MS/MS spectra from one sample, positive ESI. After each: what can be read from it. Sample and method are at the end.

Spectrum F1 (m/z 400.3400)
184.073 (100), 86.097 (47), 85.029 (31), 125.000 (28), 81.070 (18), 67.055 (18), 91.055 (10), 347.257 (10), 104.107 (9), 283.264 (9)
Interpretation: Low-mass fragments fit 104.107 C5H14NO+, 91.055 C7H7+, 86.097 C5H12N+, 85.029 C4H5O2+, 81.070 C6H9+, 67.055 C5H7+. Formula: undetermined. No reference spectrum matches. It comes off at 407 s.

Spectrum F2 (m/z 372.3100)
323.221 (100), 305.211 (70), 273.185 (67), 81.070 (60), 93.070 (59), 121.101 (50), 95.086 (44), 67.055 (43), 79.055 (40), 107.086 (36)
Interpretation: Best ion formula, uncertain: C21H42NO4+. A better scan would help confirm this. It comes off at 443 s.
Annotated peaks: 121.101 C9H13+; 107.086 C8H11+; 95.086 C7H11+; 93.070 C7H9+; 81.070 C6H9+; 79.055 C6H7+; 67.055 C5H7+

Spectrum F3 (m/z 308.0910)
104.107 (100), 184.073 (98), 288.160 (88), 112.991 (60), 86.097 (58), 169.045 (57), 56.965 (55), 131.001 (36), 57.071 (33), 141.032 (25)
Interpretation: Low-mass fragments fit 104.107 C5H14NO+, 86.097 C5H12N+, 57.071 C4H9+. Formula: undetermined. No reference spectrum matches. It comes off at 394 s.

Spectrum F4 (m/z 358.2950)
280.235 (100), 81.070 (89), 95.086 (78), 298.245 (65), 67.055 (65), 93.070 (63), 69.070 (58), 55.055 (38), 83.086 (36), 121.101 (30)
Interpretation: The ion is C20H40NO4+. Likely class: Carboxylic acids and derivatives. A better scan would help confirm this. It comes off at 438 s.
Annotated peaks: 121.101 C9H13+; 95.086 C7H11+; 93.070 C7H9+; 83.086 C6H11+; 81.070 C6H9+; 69.070 C5H9+; 67.055 C5H7+; 55.055 C4H7+

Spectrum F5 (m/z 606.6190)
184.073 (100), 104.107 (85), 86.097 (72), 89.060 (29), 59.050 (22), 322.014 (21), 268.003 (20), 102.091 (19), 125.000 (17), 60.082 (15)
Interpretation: Low-mass fragments fit 104.107 C5H14NO+, 89.060 C4H9O2+, 86.097 C5H12N+, 60.082 C3H10N+, 59.050 C3H7O+. Formula: undetermined. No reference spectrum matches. It comes off at 430 s.

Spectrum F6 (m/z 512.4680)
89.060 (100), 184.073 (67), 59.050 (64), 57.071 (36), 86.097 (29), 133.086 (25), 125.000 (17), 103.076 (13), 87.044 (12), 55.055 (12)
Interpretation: Low-mass fragments fit 89.060 C4H9O2+, 87.044 C4H7O2+, 86.097 C5H12N+, 59.050 C3H7O+, 57.071 C4H9+, 55.055 C4H7+. Formula: undetermined. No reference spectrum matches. It comes off at 399 s.

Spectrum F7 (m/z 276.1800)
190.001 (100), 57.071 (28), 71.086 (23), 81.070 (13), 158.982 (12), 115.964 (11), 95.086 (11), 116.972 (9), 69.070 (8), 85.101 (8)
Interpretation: Best ion formula, uncertain: C13H26NO5+. A better scan would help confirm this. Much of the strong signal is not assigned to this ion. It comes off at 483 s.

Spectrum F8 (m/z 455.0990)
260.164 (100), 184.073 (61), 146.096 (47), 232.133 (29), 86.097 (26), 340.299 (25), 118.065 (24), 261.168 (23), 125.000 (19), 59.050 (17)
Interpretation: Low-mass fragments fit 86.097 C5H12N+, 59.050 C3H7O+. Formula: undetermined. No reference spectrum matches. It comes off at 453 s.

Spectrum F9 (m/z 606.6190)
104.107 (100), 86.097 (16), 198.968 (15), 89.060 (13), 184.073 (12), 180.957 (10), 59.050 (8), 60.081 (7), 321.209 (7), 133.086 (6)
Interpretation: Low-mass fragments fit 104.107 C5H14NO+, 89.060 C4H9O2+, 86.097 C5H12N+, 60.081 C3H10N+, 59.050 C3H7O+. Candidate ion formulas, none certain: C40H80NO2+ (score 0.47, explains 48%). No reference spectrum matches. It comes off at 406 s.

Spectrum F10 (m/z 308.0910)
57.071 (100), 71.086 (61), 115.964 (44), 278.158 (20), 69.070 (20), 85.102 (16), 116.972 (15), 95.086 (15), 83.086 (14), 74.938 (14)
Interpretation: Low-mass fragments fit 95.086 C7H11+, 85.102 C6H13+, 83.086 C6H11+, 71.086 C5H11+, 69.070 C5H9+, 57.071 C4H9+. Formula: undetermined. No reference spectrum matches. It comes off at 486 s.

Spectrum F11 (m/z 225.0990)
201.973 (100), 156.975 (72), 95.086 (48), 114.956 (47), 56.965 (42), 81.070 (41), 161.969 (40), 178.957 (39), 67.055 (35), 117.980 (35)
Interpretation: Reads as inorganic or metal-containing ion. A better scan would help confirm this. It comes off at 422 s.

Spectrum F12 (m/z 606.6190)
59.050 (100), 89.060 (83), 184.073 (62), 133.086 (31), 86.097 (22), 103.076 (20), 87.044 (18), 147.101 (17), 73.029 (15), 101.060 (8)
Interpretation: Low-mass fragments fit 89.060 C4H9O2+, 87.044 C4H7O2+, 86.097 C5H12N+, 73.029 C3H5O2+, 59.050 C3H7O+. Formula: undetermined. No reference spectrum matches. It comes off at 459 s.

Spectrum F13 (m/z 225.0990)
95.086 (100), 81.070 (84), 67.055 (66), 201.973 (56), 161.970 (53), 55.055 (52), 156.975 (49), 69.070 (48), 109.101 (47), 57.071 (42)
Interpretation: Reads as inorganic or metal-containing ion. A better scan would help confirm this. It comes off at 389 s.

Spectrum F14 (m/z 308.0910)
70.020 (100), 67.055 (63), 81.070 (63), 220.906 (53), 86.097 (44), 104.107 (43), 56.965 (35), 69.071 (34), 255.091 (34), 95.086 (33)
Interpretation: Low-mass fragments fit 104.107 C5H14NO+, 95.086 C7H11+, 86.097 C5H12N+, 81.070 C6H9+, 69.071 C5H9+, 67.055 C5H7+. Formula: undetermined. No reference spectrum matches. It comes off at 449 s.

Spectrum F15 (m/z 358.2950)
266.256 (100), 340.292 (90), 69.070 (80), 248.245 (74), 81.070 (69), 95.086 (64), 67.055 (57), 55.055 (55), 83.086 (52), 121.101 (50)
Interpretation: The ion is C20H40NO4+. A better scan would help confirm this. It comes off at 468 s.
Annotated peaks: 121.101 C9H13+; 95.086 C7H11+; 83.086 C6H11+; 81.070 C6H9+; 69.070 C5H9+; 67.055 C5H7+; 55.055 C4H7+

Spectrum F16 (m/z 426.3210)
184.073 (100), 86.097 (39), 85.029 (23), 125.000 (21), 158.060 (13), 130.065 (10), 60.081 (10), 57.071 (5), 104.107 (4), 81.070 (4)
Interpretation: Low-mass fragments fit 86.097 C5H12N+, 85.029 C4H5O2+, 60.081 C3H10N+, 57.071 C4H9+. Formula: undetermined. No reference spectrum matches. It comes off at 408 s.

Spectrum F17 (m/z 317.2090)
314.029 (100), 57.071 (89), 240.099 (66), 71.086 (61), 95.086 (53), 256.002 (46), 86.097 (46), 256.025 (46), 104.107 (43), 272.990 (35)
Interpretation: Low-mass fragments fit 104.107 C5H14NO+, 95.086 C7H11+, 86.097 C5H12N+, 71.086 C5H11+, 57.071 C4H9+. Formula: undetermined. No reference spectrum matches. It comes off at 397 s.

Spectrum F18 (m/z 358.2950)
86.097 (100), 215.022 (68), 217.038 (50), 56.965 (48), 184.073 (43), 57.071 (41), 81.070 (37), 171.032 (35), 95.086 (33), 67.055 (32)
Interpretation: Low-mass fragments fit 95.086 C7H11+, 86.097 C5H12N+, 81.070 C6H9+, 67.055 C5H7+, 57.071 C4H9+. Formula: undetermined. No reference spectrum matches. It comes off at 417 s.

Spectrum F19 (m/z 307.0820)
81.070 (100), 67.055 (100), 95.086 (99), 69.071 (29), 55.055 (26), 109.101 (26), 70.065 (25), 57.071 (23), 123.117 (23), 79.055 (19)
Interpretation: Low-mass fragments fit 109.101 C8H13+, 95.086 C7H11+, 81.070 C6H9+, 79.055 C6H7+, 70.065 C4H8N+, 69.071 C5H9+, 67.055 C5H7+, 57.071 C4H9+, 55.055 C4H7+. Formula: undetermined. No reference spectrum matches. It comes off at 443 s.

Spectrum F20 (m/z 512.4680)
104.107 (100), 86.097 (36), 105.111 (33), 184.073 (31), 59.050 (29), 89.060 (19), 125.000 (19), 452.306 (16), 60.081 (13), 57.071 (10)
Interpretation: Low-mass fragments fit 104.107 C5H14NO+, 89.060 C4H9O2+, 86.097 C5H12N+, 60.081 C3H10N+, 59.050 C3H7O+, 57.071 C4H9+. Formula: undetermined. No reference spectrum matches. It comes off at 441 s.

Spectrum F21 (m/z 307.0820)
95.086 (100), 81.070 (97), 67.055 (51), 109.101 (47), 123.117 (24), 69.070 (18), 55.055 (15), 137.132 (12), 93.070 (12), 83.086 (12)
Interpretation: Candidate ion formulas, none certain: C15H15O7+ (score 0.62, explains 83%). Assuming C15H15O7+: peaks explained: 95.086 C7H11+, 93.070 C7H9+, 81.070 C6H9+, 69.070 C5H9+, 67.055 C5H7+, 55.055 C4H7+. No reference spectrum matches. It comes off at 490 s.

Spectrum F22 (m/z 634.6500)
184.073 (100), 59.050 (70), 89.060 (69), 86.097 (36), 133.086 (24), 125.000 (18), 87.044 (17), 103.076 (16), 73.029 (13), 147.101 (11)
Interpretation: Low-mass fragments fit 89.060 C4H9O2+, 87.044 C4H7O2+, 86.097 C5H12N+, 73.029 C3H5O2+, 59.050 C3H7O+. Formula: undetermined. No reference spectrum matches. It comes off at 480 s.

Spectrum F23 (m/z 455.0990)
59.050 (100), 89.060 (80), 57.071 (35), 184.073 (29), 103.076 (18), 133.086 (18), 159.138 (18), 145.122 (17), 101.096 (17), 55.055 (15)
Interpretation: Low-mass fragments fit 89.060 C4H9O2+, 59.050 C3H7O+, 57.071 C4H9+, 55.055 C4H7+. Formula: undetermined. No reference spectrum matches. It comes off at 405 s.

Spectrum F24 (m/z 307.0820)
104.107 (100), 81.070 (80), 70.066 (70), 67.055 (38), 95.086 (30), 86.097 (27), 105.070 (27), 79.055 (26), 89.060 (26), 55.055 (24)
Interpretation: Best ion formula, uncertain: C16H11N4O3+. This spectrum alone may not be enough to confirm it. It comes off at 413 s.

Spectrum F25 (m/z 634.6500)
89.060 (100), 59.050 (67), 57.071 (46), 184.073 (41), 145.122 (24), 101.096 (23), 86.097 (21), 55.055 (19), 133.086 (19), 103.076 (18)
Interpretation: Low-mass fragments fit 89.060 C4H9O2+, 86.097 C5H12N+, 59.050 C3H7O+, 57.071 C4H9+, 55.055 C4H7+. Formula: undetermined. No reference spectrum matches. It comes off at 421 s.

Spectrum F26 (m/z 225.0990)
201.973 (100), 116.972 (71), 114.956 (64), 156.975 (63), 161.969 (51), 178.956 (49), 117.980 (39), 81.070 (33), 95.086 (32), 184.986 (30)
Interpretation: Reads as inorganic or metal-containing ion. A better scan would help confirm this. It comes off at 445 s.

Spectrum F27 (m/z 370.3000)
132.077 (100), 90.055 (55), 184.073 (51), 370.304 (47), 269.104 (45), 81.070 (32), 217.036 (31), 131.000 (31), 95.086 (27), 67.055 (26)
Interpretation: Low-mass fragments fit 95.086 C7H11+, 90.055 C3H8NO2+, 81.070 C6H9+, 67.055 C5H7+. Formula: undetermined. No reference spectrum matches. It comes off at 399 s.

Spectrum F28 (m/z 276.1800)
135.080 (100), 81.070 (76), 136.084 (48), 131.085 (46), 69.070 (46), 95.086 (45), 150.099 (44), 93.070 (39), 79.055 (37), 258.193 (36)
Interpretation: Best ion formula, uncertain: C13H26NO5+. A better scan would help confirm this. It comes off at 390 s.
Annotated peaks: 135.080 C9H11O+ loss of C4H15NO4; 131.085 C10H11+ loss of C3H15NO5; 95.086 C7H11+ loss of C6H15NO5; 93.070 C7H9+ loss of C6H17NO5; 81.070 C6H9+ loss of C7H17NO5; 79.055 C6H7+ loss of C7H19NO5; 69.070 C5H9+

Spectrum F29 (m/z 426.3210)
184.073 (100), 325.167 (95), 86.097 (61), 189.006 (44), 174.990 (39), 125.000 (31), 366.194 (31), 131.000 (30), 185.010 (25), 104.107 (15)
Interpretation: Low-mass fragments fit 104.107 C5H14NO+, 86.097 C5H12N+. Formula: undetermined. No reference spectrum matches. It comes off at 472 s.

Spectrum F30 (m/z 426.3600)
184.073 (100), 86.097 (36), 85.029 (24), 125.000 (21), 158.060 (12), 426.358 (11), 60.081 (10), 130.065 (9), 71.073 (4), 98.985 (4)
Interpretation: Low-mass fragments fit 86.097 C5H12N+, 85.029 C4H5O2+, 60.081 C3H10N+. Formula: undetermined. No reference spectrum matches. It comes off at 408 s.

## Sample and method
MS platform: Q Exactive
Study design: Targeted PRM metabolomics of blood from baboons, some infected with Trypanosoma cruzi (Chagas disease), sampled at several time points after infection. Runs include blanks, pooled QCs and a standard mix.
Run type: blank
Method: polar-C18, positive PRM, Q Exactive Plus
Data set: Massive UTEP BB Pos PRM 04192019
